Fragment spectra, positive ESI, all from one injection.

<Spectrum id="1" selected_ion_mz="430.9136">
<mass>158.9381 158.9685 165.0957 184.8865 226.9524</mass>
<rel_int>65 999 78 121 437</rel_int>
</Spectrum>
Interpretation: Likely inorganic or metal-containing ion. This scan alone may not settle the call. (p = 0.78). Retention 9.1 min.

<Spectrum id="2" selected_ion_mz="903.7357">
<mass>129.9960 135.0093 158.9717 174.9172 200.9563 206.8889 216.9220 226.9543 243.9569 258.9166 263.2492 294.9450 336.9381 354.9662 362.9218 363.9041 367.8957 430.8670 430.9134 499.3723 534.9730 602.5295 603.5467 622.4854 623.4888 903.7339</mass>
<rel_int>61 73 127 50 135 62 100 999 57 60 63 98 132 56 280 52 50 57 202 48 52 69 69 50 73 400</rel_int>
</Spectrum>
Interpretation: Tentative composition C57H100NaO6+. This ion alone may not settle the call. Much of the strong signal is not assigned to this ion. Retention 9.2 min.

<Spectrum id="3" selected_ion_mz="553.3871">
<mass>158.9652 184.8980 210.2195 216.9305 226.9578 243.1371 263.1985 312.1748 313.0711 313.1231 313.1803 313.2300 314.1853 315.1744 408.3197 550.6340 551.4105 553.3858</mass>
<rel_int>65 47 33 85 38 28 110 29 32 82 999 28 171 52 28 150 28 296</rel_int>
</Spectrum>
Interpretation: Tentative composition C30H58NaO5S+. (p = 0.71). Retention 8.9 min.
Possible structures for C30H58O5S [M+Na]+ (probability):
- Didodecyl 3,3'-sulphinylbispropionate, CCCCCCCCCCCCOC(=O)CC[S+]([O-])CCC(=O)OCCCCCCCCCCCC (37%)
- other (63%)

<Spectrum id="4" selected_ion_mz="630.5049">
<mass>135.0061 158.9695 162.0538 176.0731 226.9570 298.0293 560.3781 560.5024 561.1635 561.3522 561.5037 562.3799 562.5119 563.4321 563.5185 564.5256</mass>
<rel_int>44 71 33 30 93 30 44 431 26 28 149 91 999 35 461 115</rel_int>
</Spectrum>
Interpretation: Likely inorganic or metal-containing ion. (p = 0.80). Retention 9.6 min.

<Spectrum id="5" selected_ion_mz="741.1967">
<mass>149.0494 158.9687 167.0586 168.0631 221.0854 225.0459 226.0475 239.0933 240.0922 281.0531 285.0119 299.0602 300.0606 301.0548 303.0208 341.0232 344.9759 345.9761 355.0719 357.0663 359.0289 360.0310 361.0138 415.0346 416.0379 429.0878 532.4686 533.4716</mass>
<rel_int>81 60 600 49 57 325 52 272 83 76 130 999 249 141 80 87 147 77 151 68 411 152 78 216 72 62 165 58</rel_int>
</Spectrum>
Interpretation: Likely siloxane background ion. (p = 0.95). Retention 8.9 min.

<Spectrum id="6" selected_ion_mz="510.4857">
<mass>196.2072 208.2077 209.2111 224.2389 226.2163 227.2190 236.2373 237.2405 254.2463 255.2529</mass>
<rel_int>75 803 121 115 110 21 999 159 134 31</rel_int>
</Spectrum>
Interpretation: Tentatively the lipid Cer 32:1;O2 (C32H63NO3, [M+H]+). (p = 0.56). Retention 8.9 min.
Peak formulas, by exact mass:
- 196.2072 = C13H26N+
- 224.2389 = C15H30N+
- 226.2163 = C14H28NO+
- 236.2373 = C16H30N+
- 254.2463 = C16H32NO+

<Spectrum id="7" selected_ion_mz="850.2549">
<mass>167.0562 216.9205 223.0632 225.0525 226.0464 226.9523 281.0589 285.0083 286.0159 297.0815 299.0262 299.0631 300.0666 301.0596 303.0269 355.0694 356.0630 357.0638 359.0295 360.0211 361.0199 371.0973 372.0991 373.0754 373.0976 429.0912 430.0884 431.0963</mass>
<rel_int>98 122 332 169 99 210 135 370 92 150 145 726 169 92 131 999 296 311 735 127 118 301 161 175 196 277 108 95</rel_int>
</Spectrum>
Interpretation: Likely siloxane background ion. This scan alone may not settle the call. (p = 0.93). Retention 9.3 min.

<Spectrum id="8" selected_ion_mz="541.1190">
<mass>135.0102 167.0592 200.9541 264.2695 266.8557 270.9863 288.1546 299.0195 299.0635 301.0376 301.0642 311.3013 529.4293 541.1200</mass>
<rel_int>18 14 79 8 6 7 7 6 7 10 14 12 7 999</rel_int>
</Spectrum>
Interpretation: Likely siloxane background ion. This scan alone may not settle the call. (p = 0.93). Retention 9.3 min.

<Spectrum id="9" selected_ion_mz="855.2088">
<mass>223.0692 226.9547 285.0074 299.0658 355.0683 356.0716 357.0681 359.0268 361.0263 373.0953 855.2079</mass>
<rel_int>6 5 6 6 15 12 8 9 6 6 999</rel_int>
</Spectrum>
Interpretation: Likely siloxane background ion. (p = 0.95). Retention 9.3 min.

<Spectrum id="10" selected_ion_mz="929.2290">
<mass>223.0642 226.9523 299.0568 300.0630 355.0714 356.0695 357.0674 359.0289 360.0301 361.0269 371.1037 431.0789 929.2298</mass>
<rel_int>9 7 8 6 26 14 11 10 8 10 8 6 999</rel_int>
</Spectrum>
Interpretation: Likely siloxane background ion. (p = 0.95). Retention 9.7 min.

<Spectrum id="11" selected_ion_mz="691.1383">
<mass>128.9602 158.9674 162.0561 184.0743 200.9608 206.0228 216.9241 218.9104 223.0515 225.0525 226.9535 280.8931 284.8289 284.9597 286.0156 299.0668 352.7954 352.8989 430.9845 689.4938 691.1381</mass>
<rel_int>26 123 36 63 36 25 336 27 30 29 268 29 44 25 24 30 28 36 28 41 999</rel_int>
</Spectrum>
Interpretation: Likely inorganic or metal-containing ion. This scan alone may not settle the call. (p = 0.78). Retention 9.1 min.

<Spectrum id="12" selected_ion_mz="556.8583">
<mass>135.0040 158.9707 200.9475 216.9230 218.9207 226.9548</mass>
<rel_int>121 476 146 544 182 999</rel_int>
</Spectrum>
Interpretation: Likely inorganic or metal-containing ion. This scan alone may not settle the call. (p = 0.78). Retention 9.3 min.

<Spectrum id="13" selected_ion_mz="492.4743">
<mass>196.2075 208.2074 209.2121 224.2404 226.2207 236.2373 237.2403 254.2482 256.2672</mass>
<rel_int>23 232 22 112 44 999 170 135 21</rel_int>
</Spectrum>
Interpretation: Tentatively the lipid Cer 32:1;O2 (C32H63NO3, [M+H-H2O]+). (p = 0.65). Retention 8.9 min.
Peak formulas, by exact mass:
- 208.2074 = C14H26N+
- 236.2373 = C16H30N+
- 254.2482 = C16H32NO+

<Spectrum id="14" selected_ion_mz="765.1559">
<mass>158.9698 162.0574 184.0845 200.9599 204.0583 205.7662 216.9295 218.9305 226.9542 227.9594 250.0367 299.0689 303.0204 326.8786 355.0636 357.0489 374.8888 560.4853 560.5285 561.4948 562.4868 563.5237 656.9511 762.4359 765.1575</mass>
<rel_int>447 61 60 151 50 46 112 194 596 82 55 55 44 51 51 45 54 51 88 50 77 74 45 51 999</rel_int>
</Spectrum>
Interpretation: Likely siloxane background ion. This scan alone may not settle the call. (p = 0.93). Retention 9.5 min.

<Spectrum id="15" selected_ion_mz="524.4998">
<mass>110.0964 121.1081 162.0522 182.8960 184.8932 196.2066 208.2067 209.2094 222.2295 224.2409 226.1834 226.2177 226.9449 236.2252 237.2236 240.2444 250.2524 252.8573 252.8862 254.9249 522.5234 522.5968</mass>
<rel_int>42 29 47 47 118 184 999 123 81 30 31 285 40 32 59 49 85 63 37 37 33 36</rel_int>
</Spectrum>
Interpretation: Likely the lipid Cer 33:1;O2 (C33H65NO3, [M+H]+). (p = 0.73). Retention 9.2 min.
Peak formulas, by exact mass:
- 110.0964 = C7H12N+
- 196.2066 = C13H26N+
- 208.2067 = C14H26N+
- 226.2177 = C14H28NO+
- 250.2524 = C17H32N+

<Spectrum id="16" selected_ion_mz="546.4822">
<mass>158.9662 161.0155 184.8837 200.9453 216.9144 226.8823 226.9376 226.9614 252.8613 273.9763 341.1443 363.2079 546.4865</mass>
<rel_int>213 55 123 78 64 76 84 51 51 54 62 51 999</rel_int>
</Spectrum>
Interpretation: Tentative composition C33H65NNaO3+. This scan alone may not settle the call. Retention 9.2 min.

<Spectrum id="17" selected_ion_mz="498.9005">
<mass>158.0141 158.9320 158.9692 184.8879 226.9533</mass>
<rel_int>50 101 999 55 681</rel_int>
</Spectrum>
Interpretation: Likely inorganic or metal-containing ion. This scan alone may not settle the call. (p = 0.78). Retention 9.5 min.

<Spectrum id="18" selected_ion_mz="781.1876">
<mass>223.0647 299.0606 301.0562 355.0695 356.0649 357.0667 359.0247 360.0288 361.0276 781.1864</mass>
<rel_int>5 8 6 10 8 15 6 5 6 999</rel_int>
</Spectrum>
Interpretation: Likely siloxane background ion. (p = 0.95). Retention 8.9 min.

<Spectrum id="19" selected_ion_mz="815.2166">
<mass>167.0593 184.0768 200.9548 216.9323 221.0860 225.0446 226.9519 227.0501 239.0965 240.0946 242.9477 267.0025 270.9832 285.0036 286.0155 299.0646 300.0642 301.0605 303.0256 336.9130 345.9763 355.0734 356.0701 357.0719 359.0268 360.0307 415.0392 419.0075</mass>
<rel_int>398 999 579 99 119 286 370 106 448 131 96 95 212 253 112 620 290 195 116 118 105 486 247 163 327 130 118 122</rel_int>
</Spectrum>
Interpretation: Likely siloxane background ion. This scan alone may not settle the call. (p = 0.93). Retention 9.3 min.

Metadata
Source given for the study: animalia
Instrument: maXis
Preparation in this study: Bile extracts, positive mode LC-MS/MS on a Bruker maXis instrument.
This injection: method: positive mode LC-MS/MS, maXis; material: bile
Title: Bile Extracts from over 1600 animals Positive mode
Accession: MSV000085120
